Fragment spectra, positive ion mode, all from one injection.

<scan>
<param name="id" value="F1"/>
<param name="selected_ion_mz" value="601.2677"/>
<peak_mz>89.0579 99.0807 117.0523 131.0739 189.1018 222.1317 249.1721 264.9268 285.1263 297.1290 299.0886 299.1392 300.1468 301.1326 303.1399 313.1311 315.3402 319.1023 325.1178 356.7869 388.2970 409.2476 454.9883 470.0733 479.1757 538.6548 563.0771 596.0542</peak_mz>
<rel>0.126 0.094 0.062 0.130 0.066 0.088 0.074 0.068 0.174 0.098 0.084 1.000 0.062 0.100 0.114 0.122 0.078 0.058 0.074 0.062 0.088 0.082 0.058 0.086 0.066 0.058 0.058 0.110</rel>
<label>"" "C6H11O+" "" "" "C11H13N2O+" "C9H20NO5+" "C13H21N4O+" "" "C21H17O+" "" "" "" "C20H18N3+" "C20H17N2O+" "C14H23O7+" "" "" "C14H15N4O5+" "" "" "" "" "" "" "C26H27N2O7+" "" "" ""</label>
</scan>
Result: Best ion formula, uncertain: C33H37N4O7+. This scan alone may not settle the call. Estimated probability 0.81. Retention 3.3 min.

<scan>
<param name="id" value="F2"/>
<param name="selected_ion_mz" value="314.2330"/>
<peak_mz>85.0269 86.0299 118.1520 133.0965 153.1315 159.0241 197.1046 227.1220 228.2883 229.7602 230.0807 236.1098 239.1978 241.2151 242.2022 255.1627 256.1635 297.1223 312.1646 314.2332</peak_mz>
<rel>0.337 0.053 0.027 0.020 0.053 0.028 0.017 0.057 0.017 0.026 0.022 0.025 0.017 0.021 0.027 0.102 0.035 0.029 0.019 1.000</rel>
<label>"C4H5O2+" "" "" "" "" "" "" "" "" "" "" "" "C15H27O2+" "C15H29O2+" "" "" "" "" "" "precursor"</label>
</scan>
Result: Best ion formula, uncertain: C17H32NO4+. Likely class: Fatty Acyls. Estimated probability 0.82. Retention 3.3 min.

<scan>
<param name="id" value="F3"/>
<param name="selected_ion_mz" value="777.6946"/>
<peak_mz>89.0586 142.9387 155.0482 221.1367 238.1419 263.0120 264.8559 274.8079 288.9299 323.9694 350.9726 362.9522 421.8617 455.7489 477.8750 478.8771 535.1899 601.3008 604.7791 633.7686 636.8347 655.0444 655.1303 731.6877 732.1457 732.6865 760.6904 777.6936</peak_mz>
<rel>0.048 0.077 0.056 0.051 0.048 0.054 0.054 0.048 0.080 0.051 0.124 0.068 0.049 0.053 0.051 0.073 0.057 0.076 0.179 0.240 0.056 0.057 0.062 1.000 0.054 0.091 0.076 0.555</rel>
<label>"" "" "" "" "" "" "" "" "" "" "" "" "" "" "" "" "" "" "" "" "" "" "" "C46H92NaO4+" "" "" "" "precursor"</label>
</scan>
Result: Composition C47H94NaO6+; not identified further. This scan alone may not settle the call. Estimated probability 0.90. Retention 3.4 min.

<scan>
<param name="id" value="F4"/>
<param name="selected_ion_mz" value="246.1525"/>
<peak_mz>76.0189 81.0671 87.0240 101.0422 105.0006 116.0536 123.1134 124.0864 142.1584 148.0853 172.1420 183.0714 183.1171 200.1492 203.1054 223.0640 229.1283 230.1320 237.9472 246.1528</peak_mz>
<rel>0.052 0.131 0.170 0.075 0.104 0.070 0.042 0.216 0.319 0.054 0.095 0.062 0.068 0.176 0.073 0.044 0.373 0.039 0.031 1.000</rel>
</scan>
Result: Composition C12H24NO2S+; not identified further. Retention 3.4 min.

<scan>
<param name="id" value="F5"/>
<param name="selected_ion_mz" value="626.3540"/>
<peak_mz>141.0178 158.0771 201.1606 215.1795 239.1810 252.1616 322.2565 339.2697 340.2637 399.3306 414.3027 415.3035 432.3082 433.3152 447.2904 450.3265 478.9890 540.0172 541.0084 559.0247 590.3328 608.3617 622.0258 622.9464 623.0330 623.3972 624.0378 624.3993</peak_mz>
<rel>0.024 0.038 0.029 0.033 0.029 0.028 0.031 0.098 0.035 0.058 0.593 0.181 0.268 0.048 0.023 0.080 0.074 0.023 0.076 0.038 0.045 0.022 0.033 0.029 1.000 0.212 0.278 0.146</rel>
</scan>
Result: Likely formula C32H51NO11 ([M+H]+, ion C32H52NO11+). Some main peaks are unassigned, so the spectrum may be mixed. Retention 3.4 min.

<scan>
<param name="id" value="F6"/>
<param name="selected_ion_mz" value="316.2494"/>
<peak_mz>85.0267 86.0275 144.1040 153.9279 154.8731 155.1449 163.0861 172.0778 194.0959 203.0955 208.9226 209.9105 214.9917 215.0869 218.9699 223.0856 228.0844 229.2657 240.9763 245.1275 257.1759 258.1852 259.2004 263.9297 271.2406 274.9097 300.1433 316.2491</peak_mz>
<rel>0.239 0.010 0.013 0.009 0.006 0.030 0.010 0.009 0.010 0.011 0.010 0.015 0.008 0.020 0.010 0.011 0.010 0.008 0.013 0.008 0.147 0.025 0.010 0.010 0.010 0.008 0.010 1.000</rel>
<label>"C4H5O2+" "" "" "" "" "" "" "" "" "" "" "" "" "" "" "" "" "" "" "" "C14H25O4+" "" "" "" "" "" "" "precursor"</label>
</scan>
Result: Composition C17H34NO4+; not identified further. Likely class: Fatty Acyls. This scan alone may not settle the call. Estimated probability 0.95. Retention 3.5 min.

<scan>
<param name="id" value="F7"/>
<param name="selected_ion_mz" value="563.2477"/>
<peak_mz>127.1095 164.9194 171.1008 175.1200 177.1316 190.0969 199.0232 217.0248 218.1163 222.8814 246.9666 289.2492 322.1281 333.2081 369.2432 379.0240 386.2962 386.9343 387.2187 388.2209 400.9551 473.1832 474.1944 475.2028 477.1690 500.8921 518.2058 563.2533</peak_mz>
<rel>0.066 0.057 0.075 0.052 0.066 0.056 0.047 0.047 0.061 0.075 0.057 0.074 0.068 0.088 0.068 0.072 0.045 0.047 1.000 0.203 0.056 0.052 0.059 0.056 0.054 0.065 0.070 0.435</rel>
<label>"C8H15O+" "" "C9H15O3+" "" "" "" "C8H7O6+" "" "" "" "C5H4NaO10+" "" "" "C20H29O4+" "" "C14H12NaO11+" "" "" "" "" "" "" "" "" "" "" "" ""</label>
</scan>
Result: Best ion formula, uncertain: C27H40NaO11+. This scan alone may not settle the call. Estimated probability 0.76. Retention 3.5 min.

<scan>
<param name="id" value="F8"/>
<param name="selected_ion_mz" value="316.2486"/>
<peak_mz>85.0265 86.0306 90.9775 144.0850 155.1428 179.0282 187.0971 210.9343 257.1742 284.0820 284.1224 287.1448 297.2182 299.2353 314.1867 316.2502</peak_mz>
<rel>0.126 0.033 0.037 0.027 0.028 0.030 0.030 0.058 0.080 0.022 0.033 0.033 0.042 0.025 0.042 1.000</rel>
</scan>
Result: Composition C17H34NO4+; not identified further. Retention 3.5 min.

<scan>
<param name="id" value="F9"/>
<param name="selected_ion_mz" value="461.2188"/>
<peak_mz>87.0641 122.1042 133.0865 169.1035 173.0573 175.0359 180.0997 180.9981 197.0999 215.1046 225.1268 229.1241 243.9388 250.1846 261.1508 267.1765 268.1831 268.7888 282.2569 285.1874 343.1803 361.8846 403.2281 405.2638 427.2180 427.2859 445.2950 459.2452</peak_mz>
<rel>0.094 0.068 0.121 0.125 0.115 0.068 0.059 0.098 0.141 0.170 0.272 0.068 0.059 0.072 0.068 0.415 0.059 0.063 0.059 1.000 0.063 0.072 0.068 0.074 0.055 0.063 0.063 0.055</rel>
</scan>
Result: Composition C25H33O8+; not identified further. This scan alone may not settle the call. Retention 3.6 min.

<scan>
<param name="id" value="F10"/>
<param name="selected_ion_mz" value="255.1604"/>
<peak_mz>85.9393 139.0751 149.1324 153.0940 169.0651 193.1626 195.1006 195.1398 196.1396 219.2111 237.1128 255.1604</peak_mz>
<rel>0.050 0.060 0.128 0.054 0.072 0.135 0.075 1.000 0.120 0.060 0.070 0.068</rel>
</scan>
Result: Best ion formula, uncertain: C14H23O4+. This scan alone may not settle the call. Retention 3.6 min.

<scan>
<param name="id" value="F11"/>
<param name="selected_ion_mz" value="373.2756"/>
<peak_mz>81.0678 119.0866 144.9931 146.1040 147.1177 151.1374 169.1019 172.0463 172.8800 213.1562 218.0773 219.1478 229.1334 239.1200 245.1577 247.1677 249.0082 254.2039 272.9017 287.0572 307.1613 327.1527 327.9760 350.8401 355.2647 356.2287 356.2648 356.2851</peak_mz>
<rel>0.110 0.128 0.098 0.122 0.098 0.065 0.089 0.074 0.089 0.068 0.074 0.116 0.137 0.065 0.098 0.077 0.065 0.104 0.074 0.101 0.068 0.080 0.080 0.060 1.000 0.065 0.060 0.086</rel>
<label>"C6H9+" "C9H11+" "" "" "C11H15+" "" "C13H13+" "" "" "" "" "" "" "" "" "C16H23O2+" "" "" "" "" "" "" "" "" "C24H35O2+" "" "" ""</label>
</scan>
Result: Best ion formula, uncertain: C24H37O3+. Estimated probability 0.66. Retention 3.7 min.

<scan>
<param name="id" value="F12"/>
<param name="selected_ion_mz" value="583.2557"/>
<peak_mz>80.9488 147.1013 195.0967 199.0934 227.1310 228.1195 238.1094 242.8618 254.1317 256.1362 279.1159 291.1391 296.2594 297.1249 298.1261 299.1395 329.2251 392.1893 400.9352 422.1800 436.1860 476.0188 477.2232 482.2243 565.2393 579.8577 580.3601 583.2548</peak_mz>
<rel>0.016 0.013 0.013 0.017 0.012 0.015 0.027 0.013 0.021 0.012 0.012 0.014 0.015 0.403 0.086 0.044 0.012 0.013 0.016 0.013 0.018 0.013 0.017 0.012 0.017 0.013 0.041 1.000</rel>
<label>"" "" "" "C5H15N2O6+" "" "" "" "" "C8H20N3O6+" "" "" "" "" "" "" "" "" "" "" "" "" "" "" "" "C33H33N4O5+" "" "" "precursor"</label>
</scan>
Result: Best ion formula, uncertain: C33H35N4O6+. Estimated probability 0.79. Retention 3.7 min.
Chance of each structure for C33H34N4O6 [M+H]+: C=CC1=C(C)C(=O)NC1=Cc1[nH]c(Cc2[nH]c3c(c2CCC(=O)O)C(C)C2=C(C=C)C(=O)NC2=C3)c(CCC(=O)O)c1C 0.15; COc1cn2c(c(Cc3c4n(cc(OC)c3=O)-c3c(ccnc3CC(C)C)C4O)c1=O)C(=O)c1ccnc(CC(C)C)c1-2 (in silico) 0.03; not listed 0.82

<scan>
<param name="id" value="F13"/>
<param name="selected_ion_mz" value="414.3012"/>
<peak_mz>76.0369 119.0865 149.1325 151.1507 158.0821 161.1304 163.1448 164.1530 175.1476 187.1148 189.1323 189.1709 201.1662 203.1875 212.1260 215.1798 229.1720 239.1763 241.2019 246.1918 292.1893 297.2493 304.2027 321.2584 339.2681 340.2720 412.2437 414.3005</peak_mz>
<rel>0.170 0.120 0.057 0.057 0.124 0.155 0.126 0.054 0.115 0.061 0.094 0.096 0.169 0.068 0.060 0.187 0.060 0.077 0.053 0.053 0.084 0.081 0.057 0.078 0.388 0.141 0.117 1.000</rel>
<label>"" "C9H11+" "C11H17+" "" "C7H12NO3+" "C12H17+" "" "" "C13H19+" "" "" "" "" "" "C11H18NO3+" "C16H23+" "" "C18H23+" "" "" "C17H26NO3+" "" "" "C24H33+" "C24H35O+" "" "" "precursor"</label>
</scan>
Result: Best ion formula, uncertain: C26H40NO3+. Likely class: Steroids and steroid derivatives. Possibly formed in the source. Estimated probability 0.83. Retention 3.7 min.

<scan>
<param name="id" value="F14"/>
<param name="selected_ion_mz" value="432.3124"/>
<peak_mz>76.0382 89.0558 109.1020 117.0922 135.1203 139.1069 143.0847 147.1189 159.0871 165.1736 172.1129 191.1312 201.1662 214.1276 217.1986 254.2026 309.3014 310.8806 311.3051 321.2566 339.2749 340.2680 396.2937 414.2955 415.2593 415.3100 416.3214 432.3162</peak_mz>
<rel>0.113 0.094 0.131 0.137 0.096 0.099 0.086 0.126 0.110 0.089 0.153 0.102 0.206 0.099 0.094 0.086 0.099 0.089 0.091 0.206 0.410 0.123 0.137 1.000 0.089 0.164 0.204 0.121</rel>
<label>"C2H6NO2+" "" "C8H13+" "" "" "" "C11H11+" "" "" "" "C12H14N+" "" "" "" "" "" "" "" "" "C24H33+" "" "" "" "C26H40NO3+" "" "" "" ""</label>
</scan>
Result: Best ion formula, uncertain: C26H42NO4+. Estimated probability 0.53. Retention 3.8 min.

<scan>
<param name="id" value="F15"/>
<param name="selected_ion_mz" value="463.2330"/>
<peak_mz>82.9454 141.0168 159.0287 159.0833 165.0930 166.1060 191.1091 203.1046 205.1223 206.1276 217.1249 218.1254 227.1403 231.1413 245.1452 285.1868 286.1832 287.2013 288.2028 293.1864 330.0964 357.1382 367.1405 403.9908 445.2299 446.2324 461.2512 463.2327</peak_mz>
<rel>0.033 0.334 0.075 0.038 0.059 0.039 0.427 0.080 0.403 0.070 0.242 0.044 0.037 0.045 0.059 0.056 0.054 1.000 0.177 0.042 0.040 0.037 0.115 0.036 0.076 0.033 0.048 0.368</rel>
<label>"" "C6H5O4+" "C6H7O5+" "" "" "" "" "C13H15O2+" "C13H17O2+" "" "" "" "" "" "" "" "" "C19H27O2+" "" "C21H25O+" "" "" "C18H23O8+" "" "" "" "" "precursor"</label>
</scan>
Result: Composition C25H35O8+; not identified further. This scan alone may not settle the call. Estimated probability 0.95. Retention 3.8 min.

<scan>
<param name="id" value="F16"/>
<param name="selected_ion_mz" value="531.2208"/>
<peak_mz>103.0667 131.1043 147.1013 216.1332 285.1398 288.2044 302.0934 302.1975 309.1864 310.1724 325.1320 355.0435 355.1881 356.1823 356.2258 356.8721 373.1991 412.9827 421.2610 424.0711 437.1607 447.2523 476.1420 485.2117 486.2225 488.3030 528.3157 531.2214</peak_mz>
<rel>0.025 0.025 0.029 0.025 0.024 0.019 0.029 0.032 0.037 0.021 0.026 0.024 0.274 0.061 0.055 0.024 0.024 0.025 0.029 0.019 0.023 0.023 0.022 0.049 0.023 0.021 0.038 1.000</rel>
<label>"" "C7H15O2+" "C7H15O3+" "" "" "" "" "" "" "" "" "" "" "" "" "" "" "" "" "" "" "" "" "C25H34NaO8+" "" "" "" "precursor"</label>
</scan>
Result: Best ion formula, uncertain: C26H36NaO10+. This scan alone may not settle the call. Estimated probability 0.78. Retention 3.8 min.

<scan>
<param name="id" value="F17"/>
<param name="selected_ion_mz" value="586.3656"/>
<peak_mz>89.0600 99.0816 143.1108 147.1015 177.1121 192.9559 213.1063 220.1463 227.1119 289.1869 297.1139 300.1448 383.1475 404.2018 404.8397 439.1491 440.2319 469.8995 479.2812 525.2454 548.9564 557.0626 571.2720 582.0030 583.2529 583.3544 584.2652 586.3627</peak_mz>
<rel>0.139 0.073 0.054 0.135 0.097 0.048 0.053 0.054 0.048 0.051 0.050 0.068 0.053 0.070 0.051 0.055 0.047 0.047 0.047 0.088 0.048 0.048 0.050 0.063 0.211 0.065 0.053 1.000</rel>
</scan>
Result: Small ions: 99.0816 C6H11O+, 89.0600 C4H9O2+. Retention 3.8 min.

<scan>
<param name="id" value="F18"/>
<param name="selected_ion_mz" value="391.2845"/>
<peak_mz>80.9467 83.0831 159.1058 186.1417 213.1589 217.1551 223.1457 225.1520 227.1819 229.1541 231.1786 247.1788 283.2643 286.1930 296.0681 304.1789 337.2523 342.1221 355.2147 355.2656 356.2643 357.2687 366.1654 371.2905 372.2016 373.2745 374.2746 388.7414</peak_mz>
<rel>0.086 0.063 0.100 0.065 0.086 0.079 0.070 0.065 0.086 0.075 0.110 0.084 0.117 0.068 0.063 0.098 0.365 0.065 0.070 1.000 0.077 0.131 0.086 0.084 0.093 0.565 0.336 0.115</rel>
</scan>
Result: Composition C24H39O4+; not identified further. Retention 3.9 min.

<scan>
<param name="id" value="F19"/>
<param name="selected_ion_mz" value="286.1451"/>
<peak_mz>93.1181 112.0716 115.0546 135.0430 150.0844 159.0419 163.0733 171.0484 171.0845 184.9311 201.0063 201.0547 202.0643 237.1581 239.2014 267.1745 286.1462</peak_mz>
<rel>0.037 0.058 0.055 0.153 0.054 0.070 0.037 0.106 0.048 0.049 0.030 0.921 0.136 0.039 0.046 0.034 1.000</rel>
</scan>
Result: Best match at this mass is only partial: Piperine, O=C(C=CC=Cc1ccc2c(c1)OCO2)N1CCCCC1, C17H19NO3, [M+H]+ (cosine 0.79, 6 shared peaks). Tentative formulas, best first: C17H20NO3+ (score 0.63, explains 52%). The first would be C17H19NO3 as [M+H]+. Assuming C17H20NO3+: peaks explained: 202.0643 C15H8N+, 201.0547 C12H9O3+, 163.0733 C10H11O2+, 159.0419 C10H7O2+, 135.0430 C8H7O2+, 115.0546 C9H7+. Retention 3.9 min.

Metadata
Organism: Homo sapiens
Instrument: maXis
Study: DrugMetabolism
Repository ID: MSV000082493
